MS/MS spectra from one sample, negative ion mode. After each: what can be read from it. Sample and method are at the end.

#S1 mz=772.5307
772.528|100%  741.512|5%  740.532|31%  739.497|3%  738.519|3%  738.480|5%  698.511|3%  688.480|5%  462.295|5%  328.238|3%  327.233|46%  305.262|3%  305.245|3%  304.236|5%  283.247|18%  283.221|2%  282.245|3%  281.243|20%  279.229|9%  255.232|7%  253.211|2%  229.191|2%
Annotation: Probably PE O-40:8, C45H76NO7P, as [M-H]-. Eluted at 35 s.
Annotated peaks: 255.232 = C16H31O2- | 462.295 = C23H45NO6P- | 688.480 = C44H67NO3P- (CH8O4 lost) | 738.480 = C44H69NO6P- (CH6O lost) | 772.528 = C45H75NO7P- (precursor)

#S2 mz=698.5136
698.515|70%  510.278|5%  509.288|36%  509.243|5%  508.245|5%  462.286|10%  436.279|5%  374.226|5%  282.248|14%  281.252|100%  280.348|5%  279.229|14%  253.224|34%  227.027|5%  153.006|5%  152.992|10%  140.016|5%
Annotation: Tentative composition C39H73NO7P-. Much of the strong signal is not assigned to this ion. Eluted at 36 s.

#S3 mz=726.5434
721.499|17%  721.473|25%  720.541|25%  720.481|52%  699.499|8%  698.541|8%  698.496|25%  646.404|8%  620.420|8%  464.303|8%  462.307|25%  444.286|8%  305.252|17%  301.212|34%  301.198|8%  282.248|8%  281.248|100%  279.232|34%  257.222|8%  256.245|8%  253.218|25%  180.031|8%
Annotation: Probably PE O-36:3, C41H78NO7P, as [M-H]-. Eluted at 36 s.
Annotated peaks: 180.031 = C8H6NO4- | 253.218 = C16H29O2- | 279.232 = C18H31O2- | 281.248 = C18H33O2- | 301.198 = C23H25- | 444.286 = C23H43NO5P-

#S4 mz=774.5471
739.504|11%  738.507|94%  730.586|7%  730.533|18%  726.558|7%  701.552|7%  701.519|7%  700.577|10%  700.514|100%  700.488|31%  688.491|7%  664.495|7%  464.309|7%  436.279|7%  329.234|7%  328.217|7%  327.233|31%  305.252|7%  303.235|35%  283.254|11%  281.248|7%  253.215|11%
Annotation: The ion is C45H77NO7P-. A better scan would help confirm this. Eluted at 36 s.

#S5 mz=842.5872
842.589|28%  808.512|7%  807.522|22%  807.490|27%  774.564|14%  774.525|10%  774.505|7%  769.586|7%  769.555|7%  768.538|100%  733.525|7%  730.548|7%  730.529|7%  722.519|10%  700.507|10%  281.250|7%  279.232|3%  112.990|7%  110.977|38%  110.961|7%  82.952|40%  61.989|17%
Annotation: Tentative composition C46H85NO10P-. A better scan would help confirm this. Eluted at 36 s.

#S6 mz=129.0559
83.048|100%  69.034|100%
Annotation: The ion is C6H9O3-. Eluted at 37 s.
Annotated peaks: 69.034 = C4H5O- (C2H4O2 lost)

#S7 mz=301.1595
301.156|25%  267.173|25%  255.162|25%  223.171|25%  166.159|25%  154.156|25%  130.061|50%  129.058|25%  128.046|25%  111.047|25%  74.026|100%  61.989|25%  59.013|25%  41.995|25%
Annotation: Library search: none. Formula: undetermined. Mass differences fit H2S to 267.173. By mass alone: 111.047 C6H7O2-, 74.026 C2H4NO2-, 59.013 C2H3O2-. Often a marker: 74.026 (glycinate); isomers are possible. Eluted at 37 s.

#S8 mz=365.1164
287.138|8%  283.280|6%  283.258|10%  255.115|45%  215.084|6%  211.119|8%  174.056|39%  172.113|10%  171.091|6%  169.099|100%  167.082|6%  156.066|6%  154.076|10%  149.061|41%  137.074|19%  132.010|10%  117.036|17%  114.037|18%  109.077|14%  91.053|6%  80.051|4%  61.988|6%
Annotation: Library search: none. Tentative formulas, best first: C17H21N2O5S-, score 0.36. Eluted at 37 s.

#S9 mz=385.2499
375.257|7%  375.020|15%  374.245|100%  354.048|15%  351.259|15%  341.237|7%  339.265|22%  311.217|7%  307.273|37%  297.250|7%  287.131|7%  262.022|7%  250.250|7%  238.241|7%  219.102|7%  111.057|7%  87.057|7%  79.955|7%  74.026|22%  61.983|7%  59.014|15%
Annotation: The ion is C20H37N2O3S-. A better scan would help confirm this. Much of the strong signal is not assigned to this ion. Eluted at 37 s.

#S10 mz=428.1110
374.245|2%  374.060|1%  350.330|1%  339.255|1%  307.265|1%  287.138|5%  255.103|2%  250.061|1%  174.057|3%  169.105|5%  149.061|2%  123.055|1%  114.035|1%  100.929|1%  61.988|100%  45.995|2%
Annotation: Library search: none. Tentative formulas, best first: C21H22N3O3S2-, score 0.25. Eluted at 37 s.

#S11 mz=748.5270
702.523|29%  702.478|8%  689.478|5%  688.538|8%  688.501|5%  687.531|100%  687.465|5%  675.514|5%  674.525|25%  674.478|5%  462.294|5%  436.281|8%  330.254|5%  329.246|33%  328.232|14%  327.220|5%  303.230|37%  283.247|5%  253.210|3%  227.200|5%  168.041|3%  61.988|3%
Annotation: Tentative composition C40H76O10P-. The selected precursor is its M+1 isotope peak. Eluted at 37 s.

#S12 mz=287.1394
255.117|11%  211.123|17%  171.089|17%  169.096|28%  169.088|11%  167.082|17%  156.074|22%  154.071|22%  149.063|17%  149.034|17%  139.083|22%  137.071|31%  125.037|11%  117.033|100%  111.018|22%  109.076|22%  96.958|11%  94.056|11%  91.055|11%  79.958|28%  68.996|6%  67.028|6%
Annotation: Tentative composition C16H19N2O3-. Eluted at 37 s.
Annotated peaks: 91.055 = C7H7- (C9H12N2O3 lost) | 109.076 = C6H9N2- (C10H10O3 lost) | 111.018 = C4H3N2O2- (C12H16O lost) | 117.033 = C8H5O- (C8H14N2O2 lost) | 125.037 = C5H5N2O2- (C11H14O lost) | 137.071 = C7H9N2O- (C9H10O2 lost) | 149.034 = C7H5N2O2- (C9H14O lost) | 167.082 = C8H11N2O2- (C8H8O lost) | 169.088 = C9H13O3- (C7H6N2 lost) | 211.123 = C14H15N2- (C2H4O3 lost)

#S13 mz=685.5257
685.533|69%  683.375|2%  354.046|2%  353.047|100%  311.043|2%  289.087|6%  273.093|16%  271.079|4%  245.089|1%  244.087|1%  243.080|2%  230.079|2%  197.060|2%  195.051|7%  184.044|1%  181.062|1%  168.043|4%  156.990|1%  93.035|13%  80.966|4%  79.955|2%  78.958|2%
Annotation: Tentative composition C38H74N2O6P-. A better scan would help confirm this. Eluted at 38 s.

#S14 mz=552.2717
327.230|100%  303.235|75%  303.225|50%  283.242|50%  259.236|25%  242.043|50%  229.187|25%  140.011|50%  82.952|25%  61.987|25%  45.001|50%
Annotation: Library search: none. Tentative formulas, best first: C31H39FN3O3S-, score 0.21. Eluted at 39 s.

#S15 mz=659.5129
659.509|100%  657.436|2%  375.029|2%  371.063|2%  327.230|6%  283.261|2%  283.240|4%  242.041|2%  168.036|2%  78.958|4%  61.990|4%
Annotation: Tentative composition C36H72N2O6P-. A better scan would help confirm this. Eluted at 39 s.
Annotated peaks: 78.958 = O3P- | 283.261 = C18H35O2- | 659.509 = C36H72N2O6P- (precursor)

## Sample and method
Species: Homo sapiens
Mass spectrometer: ABI Sciex 6600 TripleTOF
Strain: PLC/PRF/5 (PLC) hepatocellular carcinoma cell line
Genotype: circLARP2 knockout
Material: Cultured cells
This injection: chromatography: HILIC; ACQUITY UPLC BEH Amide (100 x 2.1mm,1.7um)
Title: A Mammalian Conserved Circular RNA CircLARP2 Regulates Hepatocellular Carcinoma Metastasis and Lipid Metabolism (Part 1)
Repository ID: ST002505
